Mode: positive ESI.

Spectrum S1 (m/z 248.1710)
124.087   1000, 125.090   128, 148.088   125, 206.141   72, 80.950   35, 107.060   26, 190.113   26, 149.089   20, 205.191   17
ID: Tentative composition C12H19N6+. The selected precursor is its M+1 isotope peak. tR 7.3 min.

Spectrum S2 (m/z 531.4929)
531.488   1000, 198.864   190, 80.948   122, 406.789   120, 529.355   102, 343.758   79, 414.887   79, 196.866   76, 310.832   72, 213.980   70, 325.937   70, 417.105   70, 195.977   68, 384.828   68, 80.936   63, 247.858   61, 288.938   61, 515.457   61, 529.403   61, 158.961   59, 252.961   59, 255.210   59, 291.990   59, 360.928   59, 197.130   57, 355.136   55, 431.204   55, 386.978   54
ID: Tentative composition C32H64N2NaO2+. Another ion of the same compound would help confirm this. tR 7.1 min.

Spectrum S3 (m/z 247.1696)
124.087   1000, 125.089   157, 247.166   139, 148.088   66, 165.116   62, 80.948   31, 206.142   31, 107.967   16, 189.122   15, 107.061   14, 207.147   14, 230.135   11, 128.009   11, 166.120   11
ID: Tentative composition C16H23O2+. tR 7.4 min.

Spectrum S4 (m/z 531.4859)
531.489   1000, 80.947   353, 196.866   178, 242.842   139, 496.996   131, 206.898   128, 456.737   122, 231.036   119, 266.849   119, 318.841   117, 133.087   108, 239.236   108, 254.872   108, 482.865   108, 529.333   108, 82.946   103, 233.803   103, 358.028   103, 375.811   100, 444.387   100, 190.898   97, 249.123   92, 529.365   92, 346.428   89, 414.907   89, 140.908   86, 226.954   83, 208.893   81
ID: Ion formula C32H64N2NaO2+; adduct and structure open. Another ion of the same compound would help confirm this. Some main peaks are unassigned, so the spectrum may be mixed. tR 7.1 min.

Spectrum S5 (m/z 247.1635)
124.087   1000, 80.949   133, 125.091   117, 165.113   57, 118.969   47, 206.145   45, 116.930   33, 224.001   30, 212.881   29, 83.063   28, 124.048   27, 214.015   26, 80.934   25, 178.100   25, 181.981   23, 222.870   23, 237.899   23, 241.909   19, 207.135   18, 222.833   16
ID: The ion at 124.087 would be the monomer if this is a proton-bound dimer. Formula: undetermined. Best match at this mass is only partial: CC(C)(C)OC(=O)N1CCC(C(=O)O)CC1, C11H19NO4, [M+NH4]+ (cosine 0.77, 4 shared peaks). tR 7.0 min.

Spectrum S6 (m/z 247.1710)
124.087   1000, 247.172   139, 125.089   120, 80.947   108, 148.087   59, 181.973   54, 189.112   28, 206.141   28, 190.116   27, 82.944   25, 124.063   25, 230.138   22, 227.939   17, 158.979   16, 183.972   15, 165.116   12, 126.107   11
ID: Tentative composition C16H23O2+. This scan alone may not settle the call. tR 7.0 min.

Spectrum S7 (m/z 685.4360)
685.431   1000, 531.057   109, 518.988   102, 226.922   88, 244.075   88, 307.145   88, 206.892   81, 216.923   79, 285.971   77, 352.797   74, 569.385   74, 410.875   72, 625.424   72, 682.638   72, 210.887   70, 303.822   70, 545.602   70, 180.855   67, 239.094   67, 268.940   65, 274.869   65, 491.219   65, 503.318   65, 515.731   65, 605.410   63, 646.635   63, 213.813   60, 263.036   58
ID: Likely siloxane background ion. This scan alone may not settle the call. tR 7.2 min.

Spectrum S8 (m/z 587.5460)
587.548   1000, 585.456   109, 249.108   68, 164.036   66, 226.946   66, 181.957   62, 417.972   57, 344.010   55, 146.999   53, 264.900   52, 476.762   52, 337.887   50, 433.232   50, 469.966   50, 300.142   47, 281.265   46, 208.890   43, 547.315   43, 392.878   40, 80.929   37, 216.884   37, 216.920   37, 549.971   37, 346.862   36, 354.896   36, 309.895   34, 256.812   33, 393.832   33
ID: Ion formula C36H72N2NaO2+; adduct and structure open. Another ion of the same compound would help confirm this. tR 7.4 min.

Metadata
Species: Homo sapiens
Mass spectrometer: maXis
Preparation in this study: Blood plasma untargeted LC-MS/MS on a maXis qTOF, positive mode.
Sample: time: 300 min after dosing; treatment: probe drugs (omeprazole, dextromethorphan, caffeine, midazolam); clinical group: before antibiotics; method: LC-MS/MS positive mode maXis; material: blood plasma
Project: INN - Drug Metabolism Blood
MassIVE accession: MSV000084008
